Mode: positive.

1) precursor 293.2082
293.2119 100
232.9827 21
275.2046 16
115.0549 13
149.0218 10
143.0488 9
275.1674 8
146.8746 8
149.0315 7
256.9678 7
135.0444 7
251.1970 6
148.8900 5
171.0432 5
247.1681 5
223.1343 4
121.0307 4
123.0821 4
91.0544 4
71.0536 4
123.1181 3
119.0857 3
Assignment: Neutral losses: C2H6O to 247.1681. Fragments with one fitting formula: 123.1181 C9H15+, 91.0544 C7H7+. Possible markers: 91.0544 (benzyl or tropylium). Observed at 0.5 min.

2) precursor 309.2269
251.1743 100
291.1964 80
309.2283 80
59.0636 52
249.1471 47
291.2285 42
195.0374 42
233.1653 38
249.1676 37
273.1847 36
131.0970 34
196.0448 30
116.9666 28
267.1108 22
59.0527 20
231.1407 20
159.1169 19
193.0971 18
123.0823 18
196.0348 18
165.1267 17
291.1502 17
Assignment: No annotation. Observed at 0.5 min.

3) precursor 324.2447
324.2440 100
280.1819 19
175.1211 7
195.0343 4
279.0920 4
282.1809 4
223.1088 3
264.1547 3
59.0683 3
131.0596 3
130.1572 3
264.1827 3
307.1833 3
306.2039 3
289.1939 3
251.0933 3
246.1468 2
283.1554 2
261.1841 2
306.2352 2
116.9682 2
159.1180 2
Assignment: Fragments with one fitting formula: 159.1180 C12H15+. Observed at 0.5 min.

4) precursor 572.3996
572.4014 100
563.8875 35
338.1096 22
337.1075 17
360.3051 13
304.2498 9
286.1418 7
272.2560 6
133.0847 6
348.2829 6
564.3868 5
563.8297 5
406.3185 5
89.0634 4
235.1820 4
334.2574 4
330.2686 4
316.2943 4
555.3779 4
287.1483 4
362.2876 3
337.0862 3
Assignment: Ion formula probably C27H58NO11+. The call may need more than this one scan. Observed at 0.6 min.

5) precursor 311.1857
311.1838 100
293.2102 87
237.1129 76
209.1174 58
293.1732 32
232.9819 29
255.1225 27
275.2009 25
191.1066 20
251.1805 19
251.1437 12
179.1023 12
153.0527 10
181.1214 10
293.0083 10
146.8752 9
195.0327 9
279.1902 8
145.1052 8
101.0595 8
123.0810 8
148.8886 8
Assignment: Ion formula probably C17H27O5+. The call may need more than this one scan. Observed at 0.5 min.

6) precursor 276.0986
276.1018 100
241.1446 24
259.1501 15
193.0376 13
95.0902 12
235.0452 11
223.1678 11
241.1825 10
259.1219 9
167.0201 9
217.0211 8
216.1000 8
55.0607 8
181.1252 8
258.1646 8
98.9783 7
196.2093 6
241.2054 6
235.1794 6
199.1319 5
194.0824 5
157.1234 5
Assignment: Not annotated. Observed at 0.5 min.

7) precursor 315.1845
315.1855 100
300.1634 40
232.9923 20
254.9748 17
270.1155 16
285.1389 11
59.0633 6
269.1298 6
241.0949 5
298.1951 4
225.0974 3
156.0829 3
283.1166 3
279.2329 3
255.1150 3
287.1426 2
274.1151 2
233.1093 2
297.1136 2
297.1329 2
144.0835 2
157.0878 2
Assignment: Ion formula probably C22H23N2+. Observed at 0.4 min.

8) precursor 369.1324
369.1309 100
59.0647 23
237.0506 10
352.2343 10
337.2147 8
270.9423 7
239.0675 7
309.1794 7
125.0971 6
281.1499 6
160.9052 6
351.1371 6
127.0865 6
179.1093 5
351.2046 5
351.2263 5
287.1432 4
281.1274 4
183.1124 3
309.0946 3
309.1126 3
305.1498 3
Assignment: Neutral losses: C2H4O2 to 309.1126. Fragments with one fitting formula: 125.0971 C8H13O+. Observed at 0.5 min.

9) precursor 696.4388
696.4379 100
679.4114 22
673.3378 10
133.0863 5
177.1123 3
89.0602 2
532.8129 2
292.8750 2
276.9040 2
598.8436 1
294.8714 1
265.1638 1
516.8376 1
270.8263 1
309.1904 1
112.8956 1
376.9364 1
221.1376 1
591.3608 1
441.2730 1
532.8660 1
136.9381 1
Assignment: Ion formula probably C30H66NO16+. The call may need more than this one scan. Observed at 0.4 min.
Structure candidates for C30H62O16 [M+NH4]+, most likely first: 0.24 HO-PEG15-OH, OCCOCCOCCOCCOCCOCCOCCOCCOCCOCCOCCOCCOCCOCCOCCO; 0.76 other
Fragment ions: 696.4379 = precursor; 679.4114 = C30H63O16+; 309.1904 = C14H29O7+; 265.1638 = C12H25O6+; 177.1123 = C8H17O4+; 133.0863 = C6H13O3+; 89.0602 = C4H9O2+

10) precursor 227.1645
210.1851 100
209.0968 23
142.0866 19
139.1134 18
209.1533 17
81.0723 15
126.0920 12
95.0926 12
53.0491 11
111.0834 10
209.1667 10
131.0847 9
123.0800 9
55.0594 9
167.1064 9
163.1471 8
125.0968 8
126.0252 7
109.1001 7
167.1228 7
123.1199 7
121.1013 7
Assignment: Fragments with one fitting formula: 125.0968 C8H13O+, 121.1013 C9H13+. Observed at 0.5 min.

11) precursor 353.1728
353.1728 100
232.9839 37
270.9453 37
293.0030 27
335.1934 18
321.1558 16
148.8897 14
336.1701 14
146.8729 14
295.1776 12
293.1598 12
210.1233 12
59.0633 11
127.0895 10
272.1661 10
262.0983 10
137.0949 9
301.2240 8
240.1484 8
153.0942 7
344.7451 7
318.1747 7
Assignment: Not annotated. Observed at 0.5 min.

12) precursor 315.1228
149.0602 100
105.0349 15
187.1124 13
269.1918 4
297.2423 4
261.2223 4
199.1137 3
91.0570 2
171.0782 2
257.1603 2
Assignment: Tentatively Diethylene glycol dibenzoate, O=C(OCCOCCOC(=O)c1ccccc1)c1ccccc1 (C18H18O5, [M+H]+). A better scan would help confirm this. Observed at 0.6 min.
Structure candidates for C18H18O5 [M+H]+, most likely first: 0.51 Diethylene glycol dibenzoate, O=C(OCCOCCOC(=O)c1ccccc1)c1ccccc1; 0.49 other
Fragment ions: 187.1124 = C13H15O+; 149.0602 = C9H9O2+

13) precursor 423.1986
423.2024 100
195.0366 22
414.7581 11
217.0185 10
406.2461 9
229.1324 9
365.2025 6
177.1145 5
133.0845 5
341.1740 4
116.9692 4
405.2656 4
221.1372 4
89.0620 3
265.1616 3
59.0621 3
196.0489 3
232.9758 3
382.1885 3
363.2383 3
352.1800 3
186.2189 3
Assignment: Ion formula probably C20H32NaO8+. The call may need more than this one scan. Observed at 0.5 min.

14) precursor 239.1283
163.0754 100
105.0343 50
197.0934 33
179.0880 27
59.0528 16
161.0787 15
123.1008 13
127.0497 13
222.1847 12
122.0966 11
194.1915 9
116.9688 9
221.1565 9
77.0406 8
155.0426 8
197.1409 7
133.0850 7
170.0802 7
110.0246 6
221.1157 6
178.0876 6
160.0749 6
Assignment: Likely formula C13H18O4 ([M+H]+, ion C13H19O4+). Observed at 0.5 min.
Structure candidates for C13H18O4 [M+H]+, most likely first: 0.15 1-(2-hydroxypropoxy)propan-2-yl benzoate, CC(O)COCC(C)OC(=O)c1ccccc1; 0.10 1-(1-hydroxypropan-2-yloxy)propan-2-yl benzoate, CC(CO)OCC(C)OC(=O)c1ccccc1; 0.75 other
Fragment ions: 163.0754 = C10H11O2+; 105.0343 = C7H5O+

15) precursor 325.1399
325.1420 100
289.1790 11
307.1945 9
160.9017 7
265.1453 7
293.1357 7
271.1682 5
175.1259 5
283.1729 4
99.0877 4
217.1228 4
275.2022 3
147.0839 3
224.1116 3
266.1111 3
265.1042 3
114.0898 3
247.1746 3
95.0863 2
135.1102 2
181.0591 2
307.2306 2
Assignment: Fragments with one fitting formula: 95.0863 C7H11+. Observed at 0.4 min.

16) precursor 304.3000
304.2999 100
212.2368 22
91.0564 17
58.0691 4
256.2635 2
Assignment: Ion formula C21H38N+; adduct and structure open. Likely class: Benzene and substituted derivatives. A better scan would help confirm this. Observed at 0.9 min.
Fragment ions: 304.2999 = precursor; 212.2368 = C14H30N+

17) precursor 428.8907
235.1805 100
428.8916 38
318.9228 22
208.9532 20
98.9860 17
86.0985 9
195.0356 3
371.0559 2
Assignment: Ion formula C9H16Cl6O4P+; adduct and structure open. Some main peaks are unassigned, so the spectrum may be mixed. Observed at 0.8 min.

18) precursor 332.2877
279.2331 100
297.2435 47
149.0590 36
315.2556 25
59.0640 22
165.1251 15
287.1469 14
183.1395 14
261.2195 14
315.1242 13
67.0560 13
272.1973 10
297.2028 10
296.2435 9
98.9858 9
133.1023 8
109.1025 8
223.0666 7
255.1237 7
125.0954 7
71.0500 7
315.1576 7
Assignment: Fragments with one fitting formula: 71.0500 C4H7O+. Observed at 0.5 min.

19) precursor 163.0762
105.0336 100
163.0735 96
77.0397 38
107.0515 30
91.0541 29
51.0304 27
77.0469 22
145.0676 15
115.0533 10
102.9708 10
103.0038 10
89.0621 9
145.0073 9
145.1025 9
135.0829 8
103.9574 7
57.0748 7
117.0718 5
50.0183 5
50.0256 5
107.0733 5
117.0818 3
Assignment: Fragments with one fitting formula: 91.0541 C7H7+, 77.0397 C6H5+. Possible markers: 91.0541 (benzyl or tropylium). Observed at 0.5 min.

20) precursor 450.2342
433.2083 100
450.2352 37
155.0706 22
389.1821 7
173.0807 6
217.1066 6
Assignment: [M+NH4]+ of C20H32O10, probably 1,4,7,14,17,20-hexaoxacyclohexacosane-8,13,21,26-tetrone, O=C1CCCCC(=O)OCCOCCOC(=O)CCCCC(=O)OCCOCCO1. Observed at 0.4 min.
Structure candidates for C20H32O10 [M+NH4]+, most likely first: 0.74 1,4,7,14,17,20-hexaoxacyclohexacosane-8,13,21,26-tetrone, O=C1CCCCC(=O)OCCOCCOC(=O)CCCCC(=O)OCCOCCO1; 0.26 other
Fragment ions: 450.2352 = precursor; 433.2083 = C20H33O10+; 389.1821 = C18H29O9+; 217.1066 = C10H17O5+; 173.0807 = C8H13O4+; 155.0706 = C8H11O3+

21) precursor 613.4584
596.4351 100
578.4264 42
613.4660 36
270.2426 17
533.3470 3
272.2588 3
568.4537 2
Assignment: Neutral losses: NH3 to 596.4351, H2O + NH3 to 578.4264. Observed at 0.9 min.

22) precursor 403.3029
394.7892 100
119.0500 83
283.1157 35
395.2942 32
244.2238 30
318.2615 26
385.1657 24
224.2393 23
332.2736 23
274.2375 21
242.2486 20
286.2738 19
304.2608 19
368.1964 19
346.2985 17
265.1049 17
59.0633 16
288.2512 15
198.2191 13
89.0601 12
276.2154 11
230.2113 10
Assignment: Fragments with one fitting formula: 89.0601 C4H9O2+. Observed at 0.5 min.

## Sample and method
Sample origin: Homo sapiens
Study design: Lipidomics of subcutaneous white adipose tissue biopsies from patients carrying different hormone-sensitive lipase (HSL) variants. The design compares wild type, heterozygous and knockout HSL carriers.
This injection: material: white subcutaneous adipose tissue; method: QTOF positive mode
Data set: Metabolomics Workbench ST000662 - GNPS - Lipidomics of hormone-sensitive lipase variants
Tags: Metabolomics Workbench, ST000662, MS analysis
Accession: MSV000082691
